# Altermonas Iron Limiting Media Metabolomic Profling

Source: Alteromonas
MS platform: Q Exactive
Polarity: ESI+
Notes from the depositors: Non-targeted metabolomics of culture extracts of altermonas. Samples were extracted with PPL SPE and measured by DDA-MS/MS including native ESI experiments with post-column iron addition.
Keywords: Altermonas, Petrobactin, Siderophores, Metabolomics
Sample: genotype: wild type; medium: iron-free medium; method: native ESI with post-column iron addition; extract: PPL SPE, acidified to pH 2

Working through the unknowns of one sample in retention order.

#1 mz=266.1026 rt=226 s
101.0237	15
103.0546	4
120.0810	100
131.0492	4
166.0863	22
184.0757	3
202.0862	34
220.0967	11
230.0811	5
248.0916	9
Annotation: Likely N-succinyl-phenylalanine, O=C(O)CCC(=O)NC(Cc1ccccc1)C(=O)O (C13H15NO5, [M+H]+). Likely class: Carboxylic acids and derivatives.
Peak formulas, by exact mass: 248.0916: C13H14NO4+ (H2O lost); 230.0811: C13H12NO3+ (2 H2O lost); 220.0967: C12H14NO3+ (CH2O2 lost); 202.0862: C12H12NO2+ (CH2O2 + H2O lost); 166.0863: C9H12NO2+ from *NC(Cc1ccccc1)C(=O)O; 131.0492: C9H7O+ (C4H9NO4 lost); 120.0810: C8H10N+ phenylalanine immonium; 101.0237: C4H5O3+ from *C(=O)CCC(=O)O
Possible structures for C13H15NO5 [M+H]+ (probability): N-succinyl-phenylalanine, O=C(O)CCC(=O)NC(Cc1ccccc1)C(=O)O, p=0.74; other, p=0.26

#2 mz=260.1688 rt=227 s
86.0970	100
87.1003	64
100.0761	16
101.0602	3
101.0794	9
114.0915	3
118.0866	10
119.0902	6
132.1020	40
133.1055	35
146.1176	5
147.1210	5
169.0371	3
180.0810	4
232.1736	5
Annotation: C12H23N2O4+; most likely C12H22N2O4 as [M+H]+. No structure assigned. Likely class: Carboxylic acids and derivatives. The selected precursor is its M+1 isotope peak.

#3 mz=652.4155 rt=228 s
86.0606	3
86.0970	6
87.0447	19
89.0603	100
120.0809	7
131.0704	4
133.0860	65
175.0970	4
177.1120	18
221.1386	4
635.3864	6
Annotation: Ion formula probably C28H62NO15+. Likely class: Organooxygen compounds.
Peak formulas, by exact mass: 635.3864: C28H59O15+ (NH3 lost); 221.1386: C10H21O5+; 177.1120: C8H17O4+; 133.0860: C6H13O3+; 131.0704: C6H11O3+; 89.0603: C4H9O2+; 87.0447: C4H7O2+

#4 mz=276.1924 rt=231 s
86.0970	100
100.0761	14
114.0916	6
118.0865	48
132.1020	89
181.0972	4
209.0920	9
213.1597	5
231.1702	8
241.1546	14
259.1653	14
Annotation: C12H26N3O4+; most likely C12H22N2O4 as [M+NH4]+. No structure assigned. Likely class: Carboxylic acids and derivatives.
Peak formulas, by exact mass: 259.1653: C12H23N2O4+ (NH3 lost); 241.1546: C12H21N2O3+ (H2O + NH3 lost); 231.1702: C11H23N2O3+ (CH3NO lost); 213.1597: C11H21N2O2+ (CH5NO2 lost); 132.1020: C6H14NO2+ (C6H12N2O2 lost); 118.0865: C5H12NO2+ (C7H14N2O2 lost); 114.0916: C6H12NO+ (C6H14N2O3 lost); 100.0761: C5H10NO+ (C7H16N2O3 lost); 86.0970: C5H12N+ (C7H14N2O4 lost)
Possible structures for C12H22N2O4 [M+NH4]+ (probability): CCC(C)C(NC(=O)C(NC=O)C(C)C)C(=O)O (in silico), p=0.06; CC(C)CC(NC(=O)C(NC=O)C(C)C)C(=O)O (in silico), p=0.05; other, p=0.89

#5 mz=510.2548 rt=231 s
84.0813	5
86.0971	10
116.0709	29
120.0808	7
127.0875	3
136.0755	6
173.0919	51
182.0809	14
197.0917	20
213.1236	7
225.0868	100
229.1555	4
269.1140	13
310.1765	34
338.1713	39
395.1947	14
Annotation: Small ions: 173.0919 C7H13N2O3+, 120.0808 C8H10N+, 116.0709 C5H10NO2+, 86.0971 C5H12N+, 84.0813 C5H10N+. No formula scored well. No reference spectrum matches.

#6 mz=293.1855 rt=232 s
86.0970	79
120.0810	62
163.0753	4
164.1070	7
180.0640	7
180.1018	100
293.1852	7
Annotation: Likely COC(=O)C(Cc1ccccc1)NC(=O)C(N)CC(C)C or a close isomer (C16H24N2O3, [M+H]+). Likely class: Carboxylic acids and derivatives.
Peak formulas, by exact mass: 293.1852: C16H25N2O3+ (precursor); 180.1018: C10H14NO2+ (C6H11NO lost); 164.1070: C10H14NO+ (C6H11NO2 lost); 120.0810: C8H10N+ (C8H15NO3 lost); 86.0970: C5H12N+
Possible structures for C16H24N2O3 [M+H]+ (probability): COC(=O)C(Cc1ccccc1)NC(=O)C(N)CC(C)C, p=0.70; other, p=0.30

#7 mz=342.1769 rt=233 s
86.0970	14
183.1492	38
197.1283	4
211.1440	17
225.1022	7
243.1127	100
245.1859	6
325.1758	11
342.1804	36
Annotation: Small ions: 86.0970 C5H12N+. No formula scored well. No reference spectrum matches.

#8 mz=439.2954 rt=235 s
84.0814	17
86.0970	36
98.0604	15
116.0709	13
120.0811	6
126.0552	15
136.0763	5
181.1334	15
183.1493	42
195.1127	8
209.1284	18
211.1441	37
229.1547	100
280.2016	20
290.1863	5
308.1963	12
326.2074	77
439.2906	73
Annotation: Small ions: 126.0552 C6H8NO2+, 120.0811 C8H10N+, 116.0709 C5H10NO2+, 98.0604 C5H8NO+, 86.0970 C5H12N+, 84.0814 C5H10N+. No formula scored well. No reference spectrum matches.

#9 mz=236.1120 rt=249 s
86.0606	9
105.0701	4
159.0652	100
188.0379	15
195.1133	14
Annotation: [M+NH4]+ of C9H14O6; best candidate, uncertain: triacetin, CC(=O)OCC(COC(C)=O)OC(C)=O. The call may need more than this one scan.
Peak formulas, by exact mass: 159.0652: C7H11O4+ (C2H7NO2 lost); 105.0701: C8H9+ (CH9NO6 lost)
Possible structures for C9H14O6 [M+NH4]+ (probability): triacetin, CC(=O)OCC(COC(C)=O)OC(C)=O, p=0.54; other, p=0.46

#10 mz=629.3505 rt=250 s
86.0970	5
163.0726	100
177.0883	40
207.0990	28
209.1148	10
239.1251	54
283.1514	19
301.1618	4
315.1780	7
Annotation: No formula scored well. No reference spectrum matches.

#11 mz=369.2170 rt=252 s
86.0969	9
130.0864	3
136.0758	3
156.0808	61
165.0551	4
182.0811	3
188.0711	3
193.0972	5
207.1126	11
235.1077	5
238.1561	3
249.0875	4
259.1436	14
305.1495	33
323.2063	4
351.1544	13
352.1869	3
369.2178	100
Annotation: Small ions: 156.0808 C11H10N+, 130.0864 C6H12NO2+, 86.0969 C5H12N+. No formula scored well. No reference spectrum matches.

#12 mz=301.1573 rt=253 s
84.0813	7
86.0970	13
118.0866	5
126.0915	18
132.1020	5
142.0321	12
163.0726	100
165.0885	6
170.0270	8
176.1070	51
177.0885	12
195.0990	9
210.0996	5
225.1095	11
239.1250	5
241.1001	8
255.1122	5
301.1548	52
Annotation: Ion formula probably C17H21N2O3+. Some main peaks are unassigned, so the spectrum may be mixed.

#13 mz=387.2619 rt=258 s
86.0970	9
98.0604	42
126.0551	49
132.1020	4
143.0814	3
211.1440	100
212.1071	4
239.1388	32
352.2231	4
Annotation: Ion formula probably C18H35N4O5+.
Peak formulas, by exact mass: 352.2231: C18H30N3O4+ (H2O + NH3 lost); 239.1388: C12H19N2O3+ (C6H16N2O2 lost); 212.1071: C14H14NO+ (C4H21N3O4 lost); 211.1440: C11H19N2O2+ (C7H16N2O3 lost); 126.0551: C6H8NO2+; 98.0604: C5H8NO+; 86.0970: C5H12N+

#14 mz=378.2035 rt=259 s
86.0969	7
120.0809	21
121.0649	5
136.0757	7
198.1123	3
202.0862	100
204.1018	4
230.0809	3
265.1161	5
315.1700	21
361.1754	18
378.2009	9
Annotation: C19H28N3O5+; most likely C19H27N3O5 as [M+H]+. No structure assigned.
Peak formulas, by exact mass: 378.2009: C19H28N3O5+ (precursor); 361.1754: C19H25N2O5+ (NH3 lost); 315.1700: C18H23N2O3+ (CH5NO2 lost); 202.0862: C12H12NO2+ (C7H16N2O3 lost); 136.0757: C8H10NO+; 121.0649: C8H9O+; 120.0809: C8H10N+; 86.0969: C5H12N+

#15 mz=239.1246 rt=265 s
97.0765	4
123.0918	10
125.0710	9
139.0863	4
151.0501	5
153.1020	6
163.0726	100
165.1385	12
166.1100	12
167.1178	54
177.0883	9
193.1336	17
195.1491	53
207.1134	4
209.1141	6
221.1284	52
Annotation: Small ions: 165.1385 C10H17N2+. No formula scored well. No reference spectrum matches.
